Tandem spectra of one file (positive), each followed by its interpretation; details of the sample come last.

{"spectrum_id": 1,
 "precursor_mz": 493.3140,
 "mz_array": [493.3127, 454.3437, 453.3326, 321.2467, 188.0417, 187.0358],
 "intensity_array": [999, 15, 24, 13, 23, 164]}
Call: The ion is C26H46NaO7+. Another ion of the same compound would help confirm this. RT = 9.8 min

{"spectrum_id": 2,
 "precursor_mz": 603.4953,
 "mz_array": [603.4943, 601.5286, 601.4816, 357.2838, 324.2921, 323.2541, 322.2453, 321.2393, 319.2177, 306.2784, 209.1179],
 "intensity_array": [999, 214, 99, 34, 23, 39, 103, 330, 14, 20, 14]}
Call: Best ion formula, uncertain: C36H68NaO5+. RT = 9.9 min

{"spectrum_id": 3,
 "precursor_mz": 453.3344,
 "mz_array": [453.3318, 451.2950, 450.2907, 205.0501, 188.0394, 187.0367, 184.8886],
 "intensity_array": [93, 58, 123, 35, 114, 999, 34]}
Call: Best ion formula, uncertain: C28H46NaO3+. RT = 9.9 min.
Ranked candidates for C28H46O3 [M+Na]+: Cc1c(O)cc2c(c1C=O)OC(C)(CCCC(C)CCCC(C)CCCC(C)C)CC2, p=11% | Cc1cc(O)c(C=O)c2c1OC(C)(CCCC(C)CCCC(C)CCCC(C)C)CC2, p=10% | CC(=O)c1c(O)ccc2c1OC(C)(CCCC(C)CCCC(C)CCCC(C)C)CC2, p=6% | CC(=O)c1cc2c(cc1O)OC(C)(CCCC(C)CCCC(C)CCCC(C)C)CC2, p=4% | other, p=69%
Peak formulas, by exact mass: 453.3318 C28H46NaO3+ (precursor) | 187.0367 C9H8NaO3+

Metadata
Source: Homo sapiens
Acquired on: maXis
Preparation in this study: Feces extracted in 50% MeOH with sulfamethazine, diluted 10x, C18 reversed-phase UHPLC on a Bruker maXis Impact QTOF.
Extract: 50% methanol
Method: C18 RP-UHPLC, Bruker maXis Impact
Material: feces
Clinical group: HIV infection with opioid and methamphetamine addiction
Treatment: with buffer
Dataset: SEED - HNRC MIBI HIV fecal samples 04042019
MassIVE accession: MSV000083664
